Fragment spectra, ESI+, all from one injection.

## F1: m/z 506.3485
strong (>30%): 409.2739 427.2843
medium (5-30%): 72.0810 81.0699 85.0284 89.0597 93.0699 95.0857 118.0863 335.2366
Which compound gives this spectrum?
Best ion formula, uncertain: C29H48NO6+. This scan alone may not settle the call. RT = 282 s.
Peak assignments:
- 72.0810 C4H10N+
- 81.0699 C6H9+
- 85.0284 C4H5O2+
- 93.0699 C7H9+
- 95.0857 C7H11+
- 118.0863 C5H12NO2+
- 409.2739 C27H37O3+ (loss of C2H11NO3)
- 427.2843 C27H39O4+ (loss of C2H9NO2)

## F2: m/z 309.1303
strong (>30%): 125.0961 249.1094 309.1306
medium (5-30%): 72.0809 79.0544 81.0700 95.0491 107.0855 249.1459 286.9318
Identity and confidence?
Losses from the precursor: C2H4O2 to 249.1094. Low-mass fragments fit 125.0961 C8H13O+, 107.0855 C8H11+, 95.0491 C6H7O+, 81.0700 C6H9+, 79.0544 C6H7+, 72.0809 C4H10N+. RT = 283 s

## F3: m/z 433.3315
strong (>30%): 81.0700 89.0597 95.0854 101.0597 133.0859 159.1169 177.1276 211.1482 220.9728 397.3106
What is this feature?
Losses from the precursor: 2 H2O to 397.3106. Low-mass fragments fit 159.1169 C12H15+, 101.0597 C5H9O2+, 95.0854 C7H11+, 89.0597 C4H9O2+, 81.0700 C6H9+. RT = 285 s

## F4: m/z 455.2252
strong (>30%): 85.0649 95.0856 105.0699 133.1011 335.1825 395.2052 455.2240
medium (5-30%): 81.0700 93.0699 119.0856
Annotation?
Losses from the precursor: C2H4O2 to 395.2052. Low-mass fragments fit 119.0856 C9H11+, 105.0699 C8H9+, 95.0856 C7H11+, 93.0699 C7H9+, 85.0649 C5H9O+, 81.0700 C6H9+. RT = 285 s

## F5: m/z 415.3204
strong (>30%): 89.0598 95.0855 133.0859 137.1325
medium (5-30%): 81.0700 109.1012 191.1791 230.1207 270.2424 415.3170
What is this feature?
C27H43O3+; most likely C27H42O3 as [M+H]+. No structure assigned. RT = 286 s.
Peak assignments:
- 81.0700 C6H9+
- 95.0855 C7H11+
- 109.1012 C8H13+
- 137.1325 C10H17+
- 191.1791 C14H23+
- 415.3170 C27H43O3+ precursor

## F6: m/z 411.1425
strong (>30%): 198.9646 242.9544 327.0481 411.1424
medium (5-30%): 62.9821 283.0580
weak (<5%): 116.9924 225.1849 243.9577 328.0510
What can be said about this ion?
Ranked ion formulas (unconfirmed): C15H27N2O9S+ 0.69. The first would be C15H26N2O9S as [M+H]+. If C15H27N2O9S+: assigned ions: 327.0481 C9H15N2O9S+, 283.0580 C8H15N2O7S+, 242.9544 C3H3N2O9S+, 225.1849 C14H25O2+, 198.9646 C2H3N2O7S+. RT = 286 s

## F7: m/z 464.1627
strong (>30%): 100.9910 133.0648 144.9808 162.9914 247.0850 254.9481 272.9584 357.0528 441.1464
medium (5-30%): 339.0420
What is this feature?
Unknown. RT = 287 s

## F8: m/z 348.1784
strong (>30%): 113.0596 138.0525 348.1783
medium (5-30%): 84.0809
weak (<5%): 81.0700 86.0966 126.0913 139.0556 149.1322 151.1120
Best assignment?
C17H27NNaO5+; most likely C17H27NO5 as [M+Na]+. No structure assigned. Another ion of the same compound would help confirm this. RT = 287 s.
Peak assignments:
- 84.0809 C5H10N+
- 113.0596 C6H9O2+
- 138.0525 C5H9NNaO2+
- 348.1783 C17H27NNaO5+ precursor

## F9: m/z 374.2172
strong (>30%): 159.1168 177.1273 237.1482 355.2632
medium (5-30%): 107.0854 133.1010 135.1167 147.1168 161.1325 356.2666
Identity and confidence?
Best ion formula, uncertain: C18H32NO7+. Another ion of the same compound would help confirm this. RT = 287 s.
Peak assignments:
- 107.0854 C8H11+
- 135.1167 C10H15+
- 147.1168 C11H15+
- 159.1168 C12H15+
- 161.1325 C12H17+
- 177.1273 C12H17O+ (loss of C6H15NO6)
- 237.1482 C14H21O3+ (loss of C4H11NO4)

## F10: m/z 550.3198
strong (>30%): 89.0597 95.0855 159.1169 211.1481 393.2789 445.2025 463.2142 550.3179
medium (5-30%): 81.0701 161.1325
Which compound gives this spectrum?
Best ion formula, uncertain: C30H48NO6S+. RT = 288 s.
Peak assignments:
- 81.0701 C6H9+
- 95.0855 C7H11+
- 159.1169 C12H15+
- 161.1325 C12H17+
- 211.1481 C16H19+
- 393.2789 C27H37O2+ (loss of C3H11NO4S)
- 463.2142 C25H35O6S+ (loss of C5H13N)
- 550.3179 C30H48NO6S+ precursor

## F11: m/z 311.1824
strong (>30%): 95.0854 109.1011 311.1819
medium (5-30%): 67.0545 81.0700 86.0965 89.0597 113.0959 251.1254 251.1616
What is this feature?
Losses from the precursor: C2H4O2 to 251.1616. Low-mass fragments fit 113.0959 C7H13O+, 109.1011 C8H13+, 95.0854 C7H11+, 89.0597 C4H9O2+, 86.0965 C5H12N+, 81.0700 C6H9+, 67.0545 C5H7+. RT = 288 s

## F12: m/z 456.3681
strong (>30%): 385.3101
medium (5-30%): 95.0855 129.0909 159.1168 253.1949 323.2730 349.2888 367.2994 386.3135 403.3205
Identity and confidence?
[M+NH4]+ of C26H46O5; a weak lead is CC(O)C(O)CCC(C)C1CCC2C3C(O)CC4CC(O)CCC4(C)C3CC(O)C12C or something close to it. Likely class: Steroids and steroid derivatives. RT = 289 s.
Peak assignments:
- 95.0855 C7H11+
- 129.0909 C7H13O2+
- 159.1168 C12H15+
- 323.2730 C24H35+ (loss of C2H15NO5)
- 367.2994 C26H39O+ (loss of H11NO4)
- 385.3101 C26H41O2+ (loss of H9NO3)
- 403.3205 C26H43O3+ (loss of 2 H2O + NH3)
Candidates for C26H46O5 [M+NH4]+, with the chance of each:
- CC(O)C(O)CCC(C)C1CCC2C3C(O)CC4CC(O)CCC4(C)C3CC(O)C12C (0.22)
- CC(CCC(O)CCO)C1CCC2C3C(O)CC4CC(O)CCC4(C)C3CC(O)C12C (0.13)
- none of these (0.65)

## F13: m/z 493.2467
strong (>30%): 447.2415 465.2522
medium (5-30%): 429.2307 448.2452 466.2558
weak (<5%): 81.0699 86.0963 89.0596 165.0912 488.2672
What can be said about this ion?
Losses from the precursor: CO to 465.2522, CH2O2 to 447.2415, CH2O2 + H2O to 429.2307. Ranked ion formulas (unconfirmed): C32H33N2O3+ 0.20. RT = 289 s

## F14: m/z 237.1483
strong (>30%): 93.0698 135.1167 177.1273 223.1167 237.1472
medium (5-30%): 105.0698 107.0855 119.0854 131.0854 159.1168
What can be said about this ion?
Losses from the precursor: C2H4O2 to 177.1273. Low-mass fragments fit 159.1168 C12H15+, 135.1167 C10H15+, 131.0854 C10H11+, 119.0854 C9H11+, 107.0855 C8H11+, 105.0698 C8H9+, 93.0698 C7H9+. RT = 289 s

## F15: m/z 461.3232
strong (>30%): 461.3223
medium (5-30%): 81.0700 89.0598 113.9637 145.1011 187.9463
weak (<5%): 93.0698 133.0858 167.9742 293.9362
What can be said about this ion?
Low-mass fragments fit 145.1011 C11H13+, 93.0698 C7H9+, 89.0598 C4H9O2+, 81.0700 C6H9+. RT = 289 s

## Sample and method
Organism: Homo sapiens
Acquired on: Q Exactive
Study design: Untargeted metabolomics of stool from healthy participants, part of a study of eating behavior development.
Clinical group: healthy
Material: stool
Extract: ethanol-water (9:1)
Method: C18 RP-UHPLC, Q Exactive, positive mode
Title: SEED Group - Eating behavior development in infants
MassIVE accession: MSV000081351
